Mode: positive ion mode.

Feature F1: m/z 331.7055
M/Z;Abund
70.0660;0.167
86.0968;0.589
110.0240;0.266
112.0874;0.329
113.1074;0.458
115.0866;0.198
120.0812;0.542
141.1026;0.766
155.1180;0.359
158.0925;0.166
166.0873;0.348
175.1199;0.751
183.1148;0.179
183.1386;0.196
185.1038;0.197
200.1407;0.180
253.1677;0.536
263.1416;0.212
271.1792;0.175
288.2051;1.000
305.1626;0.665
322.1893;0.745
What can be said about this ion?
Low-mass fragments fit 115.0866 C5H11N2O+, 113.1074 C6H13N2+, 86.0968 C5H12N+. Elutes at 210 s.

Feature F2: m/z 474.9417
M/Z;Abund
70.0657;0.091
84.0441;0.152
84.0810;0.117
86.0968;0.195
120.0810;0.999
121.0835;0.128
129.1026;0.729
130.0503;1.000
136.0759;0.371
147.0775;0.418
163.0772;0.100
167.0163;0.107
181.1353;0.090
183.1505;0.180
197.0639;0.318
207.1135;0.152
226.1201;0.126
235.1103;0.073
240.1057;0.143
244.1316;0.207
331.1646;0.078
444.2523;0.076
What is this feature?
Low-mass fragments fit 86.0968 C5H12N+, 84.0810 C5H10N+, 84.0441 C4H6NO+, 70.0657 C4H8N+. Elutes at 211 s.

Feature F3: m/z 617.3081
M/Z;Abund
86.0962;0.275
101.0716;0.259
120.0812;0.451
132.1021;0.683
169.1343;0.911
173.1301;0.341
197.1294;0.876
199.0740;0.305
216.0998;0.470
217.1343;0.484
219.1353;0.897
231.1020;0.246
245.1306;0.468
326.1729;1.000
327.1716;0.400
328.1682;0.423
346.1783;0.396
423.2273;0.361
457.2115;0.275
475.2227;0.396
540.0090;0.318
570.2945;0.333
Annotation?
Low-mass fragments fit 86.0962 C5H12N+. Elutes at 211 s.

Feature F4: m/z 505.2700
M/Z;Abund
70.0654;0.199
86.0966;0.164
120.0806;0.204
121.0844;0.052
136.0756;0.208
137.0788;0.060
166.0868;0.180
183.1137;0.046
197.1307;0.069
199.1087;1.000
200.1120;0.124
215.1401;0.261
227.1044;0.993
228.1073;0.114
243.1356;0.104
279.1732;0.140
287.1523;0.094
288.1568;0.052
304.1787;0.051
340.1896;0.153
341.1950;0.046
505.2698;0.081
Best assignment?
Low-mass fragments fit 136.0756 C8H10NO+, 86.0966 C5H12N+, 70.0654 C4H8N+. Formula candidates: C27H41N2O5S+ 0.14. Elutes at 211 s.

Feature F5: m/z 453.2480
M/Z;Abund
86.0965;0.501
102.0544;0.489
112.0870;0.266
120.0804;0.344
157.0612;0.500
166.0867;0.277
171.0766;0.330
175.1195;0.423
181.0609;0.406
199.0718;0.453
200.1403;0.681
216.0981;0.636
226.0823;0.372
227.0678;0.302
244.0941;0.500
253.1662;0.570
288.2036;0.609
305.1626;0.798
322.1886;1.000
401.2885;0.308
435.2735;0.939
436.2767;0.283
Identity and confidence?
Low-mass fragments fit 102.0544 C4H8NO2+, 86.0965 C5H12N+. Elutes at 212 s.

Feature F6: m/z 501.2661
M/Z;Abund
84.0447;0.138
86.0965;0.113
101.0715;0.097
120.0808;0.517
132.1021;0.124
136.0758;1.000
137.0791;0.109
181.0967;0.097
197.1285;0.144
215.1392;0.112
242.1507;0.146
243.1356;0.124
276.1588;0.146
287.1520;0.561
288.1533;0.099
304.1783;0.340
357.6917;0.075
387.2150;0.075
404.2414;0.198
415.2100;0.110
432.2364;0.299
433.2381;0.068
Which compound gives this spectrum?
Low-mass fragments fit 86.0965 C5H12N+, 84.0447 C4H6NO+. Elutes at 213 s.

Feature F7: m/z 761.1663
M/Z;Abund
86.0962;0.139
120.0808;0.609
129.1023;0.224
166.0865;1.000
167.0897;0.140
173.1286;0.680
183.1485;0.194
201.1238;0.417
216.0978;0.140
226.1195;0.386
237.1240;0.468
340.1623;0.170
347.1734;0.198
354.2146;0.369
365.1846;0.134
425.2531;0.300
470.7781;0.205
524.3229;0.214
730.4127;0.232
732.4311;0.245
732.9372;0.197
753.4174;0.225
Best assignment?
Low-mass fragments fit 86.0962 C5H12N+. Elutes at 213 s.

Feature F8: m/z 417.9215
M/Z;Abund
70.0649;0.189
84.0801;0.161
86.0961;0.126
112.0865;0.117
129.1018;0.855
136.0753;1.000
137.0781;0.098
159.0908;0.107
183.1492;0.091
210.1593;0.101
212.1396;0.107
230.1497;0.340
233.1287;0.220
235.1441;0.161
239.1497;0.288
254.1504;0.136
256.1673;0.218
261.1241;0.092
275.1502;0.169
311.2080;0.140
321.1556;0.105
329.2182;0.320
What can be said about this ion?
Low-mass fragments fit 136.0753 C8H10NO+, 86.0961 C5H12N+, 84.0801 C5H10N+, 70.0649 C4H8N+. Elutes at 214 s.

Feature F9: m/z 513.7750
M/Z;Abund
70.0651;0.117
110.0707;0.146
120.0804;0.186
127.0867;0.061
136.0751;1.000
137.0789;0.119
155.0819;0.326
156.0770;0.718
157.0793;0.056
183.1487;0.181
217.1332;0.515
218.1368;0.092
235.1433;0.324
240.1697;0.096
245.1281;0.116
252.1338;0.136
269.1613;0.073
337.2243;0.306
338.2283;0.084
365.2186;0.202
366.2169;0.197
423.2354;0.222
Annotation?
Low-mass fragments fit 136.0751 C8H10NO+, 127.0867 C6H11N2O+, 70.0651 C4H8N+. Elutes at 214 s.

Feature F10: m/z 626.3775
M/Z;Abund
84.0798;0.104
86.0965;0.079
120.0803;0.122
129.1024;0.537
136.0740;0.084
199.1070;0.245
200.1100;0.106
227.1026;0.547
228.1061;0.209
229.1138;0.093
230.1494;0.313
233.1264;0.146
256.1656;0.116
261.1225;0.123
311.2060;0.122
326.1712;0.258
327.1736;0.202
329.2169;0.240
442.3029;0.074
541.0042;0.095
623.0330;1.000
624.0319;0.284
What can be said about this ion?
Low-mass fragments fit 86.0965 C5H12N+, 84.0798 C5H10N+. Elutes at 215 s.

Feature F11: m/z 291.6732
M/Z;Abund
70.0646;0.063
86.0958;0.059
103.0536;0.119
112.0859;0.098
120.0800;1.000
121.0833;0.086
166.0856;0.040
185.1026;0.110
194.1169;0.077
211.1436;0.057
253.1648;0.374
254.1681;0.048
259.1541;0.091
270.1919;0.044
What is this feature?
Low-mass fragments fit 86.0958 C5H12N+, 70.0646 C4H8N+. Elutes at 215 s.

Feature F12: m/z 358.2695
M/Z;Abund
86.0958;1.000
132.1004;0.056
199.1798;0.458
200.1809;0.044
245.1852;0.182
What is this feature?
Ion C18H36N3O4+, likely [M+H]+ of C18H35N3O4; structure open. (p = 0.99). Elutes at 216 s.
Ranked candidates for C18H35N3O4 [M+H]+: 0.15 Leu-leu-leu, CC(C)CC(N)C(=O)NC(CC(C)C)C(=O)NC(CC(C)C)C(=O)O; 0.04 Ile-Ile-Ile, CCC(C)C(N)C(=O)NC(C(=O)NC(C(=O)O)C(C)CC)C(C)CC; 0.81 something else
Peak formulas, by exact mass: 245.1852 = C12H25N2O3+; 199.1798 = C11H23N2O+; 132.1004 = C6H14NO2+; 86.0958 = C5H12N+

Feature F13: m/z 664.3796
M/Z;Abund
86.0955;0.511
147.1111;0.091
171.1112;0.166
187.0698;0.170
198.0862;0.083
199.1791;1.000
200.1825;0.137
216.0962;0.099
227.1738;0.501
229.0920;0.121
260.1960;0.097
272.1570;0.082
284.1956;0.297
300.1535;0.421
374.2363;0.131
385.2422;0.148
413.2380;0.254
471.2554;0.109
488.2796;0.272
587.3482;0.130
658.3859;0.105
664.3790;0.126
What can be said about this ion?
Low-mass fragments fit 86.0955 C5H12N+. Elutes at 217 s.

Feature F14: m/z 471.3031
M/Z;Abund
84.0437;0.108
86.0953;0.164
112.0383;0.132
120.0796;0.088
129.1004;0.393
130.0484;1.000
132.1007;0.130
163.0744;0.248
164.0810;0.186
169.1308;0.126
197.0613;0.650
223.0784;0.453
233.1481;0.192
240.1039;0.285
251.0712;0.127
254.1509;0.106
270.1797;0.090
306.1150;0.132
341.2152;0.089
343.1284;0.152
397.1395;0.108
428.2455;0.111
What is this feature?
Low-mass fragments fit 130.0484 C5H8NO3+, 112.0383 C5H6NO2+, 86.0953 C5H12N+, 84.0437 C4H6NO+. Elutes at 217 s.

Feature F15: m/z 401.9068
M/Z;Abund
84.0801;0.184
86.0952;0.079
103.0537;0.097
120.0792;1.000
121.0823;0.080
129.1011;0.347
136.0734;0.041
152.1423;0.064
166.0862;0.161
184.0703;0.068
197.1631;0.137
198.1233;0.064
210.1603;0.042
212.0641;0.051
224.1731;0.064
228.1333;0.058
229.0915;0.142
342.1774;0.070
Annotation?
Low-mass fragments fit 152.1423 C10H18N+, 103.0537 C8H7+, 86.0952 C5H12N+, 84.0801 C5H10N+. Elutes at 218 s.

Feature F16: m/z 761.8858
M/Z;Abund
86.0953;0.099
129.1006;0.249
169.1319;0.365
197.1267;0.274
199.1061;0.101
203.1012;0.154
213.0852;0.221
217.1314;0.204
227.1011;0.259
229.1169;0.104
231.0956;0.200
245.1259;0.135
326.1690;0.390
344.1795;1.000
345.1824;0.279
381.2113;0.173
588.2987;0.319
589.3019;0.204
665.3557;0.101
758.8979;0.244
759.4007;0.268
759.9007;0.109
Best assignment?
Low-mass fragments fit 86.0953 C5H12N+. Elutes at 219 s.

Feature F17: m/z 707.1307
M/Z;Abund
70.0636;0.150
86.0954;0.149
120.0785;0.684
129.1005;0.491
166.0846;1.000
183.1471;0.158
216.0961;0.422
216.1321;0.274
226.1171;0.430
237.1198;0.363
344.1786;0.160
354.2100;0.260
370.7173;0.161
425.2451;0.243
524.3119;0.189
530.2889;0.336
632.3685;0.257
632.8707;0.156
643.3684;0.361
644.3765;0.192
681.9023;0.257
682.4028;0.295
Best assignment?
Low-mass fragments fit 86.0954 C5H12N+, 70.0636 C4H8N+. Elutes at 219 s.

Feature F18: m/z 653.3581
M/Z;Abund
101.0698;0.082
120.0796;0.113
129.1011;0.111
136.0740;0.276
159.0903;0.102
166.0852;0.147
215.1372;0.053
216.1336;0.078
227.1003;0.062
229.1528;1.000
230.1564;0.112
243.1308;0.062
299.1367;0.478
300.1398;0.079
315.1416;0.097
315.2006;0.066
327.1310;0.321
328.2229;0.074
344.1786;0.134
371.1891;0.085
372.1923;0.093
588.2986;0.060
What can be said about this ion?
Low-mass fragments fit 101.0698 C4H9N2O+. Elutes at 220 s.

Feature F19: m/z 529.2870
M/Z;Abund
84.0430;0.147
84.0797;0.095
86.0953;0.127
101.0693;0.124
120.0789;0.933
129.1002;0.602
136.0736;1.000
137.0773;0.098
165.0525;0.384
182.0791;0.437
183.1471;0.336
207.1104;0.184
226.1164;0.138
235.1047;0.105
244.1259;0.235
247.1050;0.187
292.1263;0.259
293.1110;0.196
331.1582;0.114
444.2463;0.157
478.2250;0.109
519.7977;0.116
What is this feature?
Low-mass fragments fit 101.0693 C4H9N2O+, 86.0953 C5H12N+, 84.0797 C5H10N+. Formula candidates: C29H41N2O7+ 0.08. Elutes at 220 s.

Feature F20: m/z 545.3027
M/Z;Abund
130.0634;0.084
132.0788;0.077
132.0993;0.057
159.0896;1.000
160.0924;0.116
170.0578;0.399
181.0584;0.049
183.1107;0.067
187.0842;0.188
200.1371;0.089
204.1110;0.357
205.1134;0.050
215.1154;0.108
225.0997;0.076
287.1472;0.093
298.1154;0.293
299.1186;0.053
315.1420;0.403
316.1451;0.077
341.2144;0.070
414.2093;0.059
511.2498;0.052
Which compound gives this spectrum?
Ion C27H41N6O6+, likely [M+H]+ of C27H40N6O6; structure open. This scan alone may not settle the call. (p = 0.82). Elutes at 221 s.
Ranked candidates for C27H40N6O6 [M+H]+: 0.10 CC(C)CC(NC(=O)C(NC(=O)C(CCC(N)=O)NC(=O)C(N)Cc1c[nH]c2ccccc12)C(C)C)C(=O)O (in silico); 0.05 CCC(C)C(NC(=O)C(NC(=O)C(CCC(N)=O)NC(=O)C(N)Cc1c[nH]c2ccccc12)C(C)C)C(=O)O (in silico); 0.85 something else
Peak formulas, by exact mass: 414.2093 = C21H28N5O4+; 341.2144 = C16H29N4O4+; 315.1420 = C16H19N4O3+; 298.1154 = C16H16N3O3+; 225.0997 = C14H13N2O+; 215.1154 = C13H15N2O+; 204.1110 = C11H14N3O+; 200.1371 = C9H18N3O2+; 187.0842 = C11H11N2O+; 183.1107 = C9H15N2O2+; 181.0584 = C8H9N2O3+; 170.0578 = C11H8NO+; 159.0896 = C10H11N2+; 132.0788 = C9H10N+; 130.0634 = C9H8N+

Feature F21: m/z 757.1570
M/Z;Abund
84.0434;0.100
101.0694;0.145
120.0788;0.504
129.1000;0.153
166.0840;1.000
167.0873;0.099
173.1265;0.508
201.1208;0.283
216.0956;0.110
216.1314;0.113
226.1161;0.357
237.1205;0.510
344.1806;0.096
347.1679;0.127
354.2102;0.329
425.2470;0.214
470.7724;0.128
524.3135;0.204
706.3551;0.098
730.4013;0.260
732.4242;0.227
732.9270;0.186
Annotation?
Low-mass fragments fit 101.0694 C4H9N2O+, 84.0434 C4H6NO+. Elutes at 222 s.

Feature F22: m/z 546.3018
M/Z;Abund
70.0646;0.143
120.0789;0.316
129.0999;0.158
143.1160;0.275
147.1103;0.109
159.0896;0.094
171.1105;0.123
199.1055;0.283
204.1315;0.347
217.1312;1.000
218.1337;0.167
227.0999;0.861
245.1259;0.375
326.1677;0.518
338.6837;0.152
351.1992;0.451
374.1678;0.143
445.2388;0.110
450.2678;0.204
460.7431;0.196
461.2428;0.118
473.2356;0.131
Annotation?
Low-mass fragments fit 147.1103 C6H15N2O2+, 70.0646 C4H8N+. Elutes at 223 s.

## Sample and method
Species: Mus musculus
MS platform: impact
Preparation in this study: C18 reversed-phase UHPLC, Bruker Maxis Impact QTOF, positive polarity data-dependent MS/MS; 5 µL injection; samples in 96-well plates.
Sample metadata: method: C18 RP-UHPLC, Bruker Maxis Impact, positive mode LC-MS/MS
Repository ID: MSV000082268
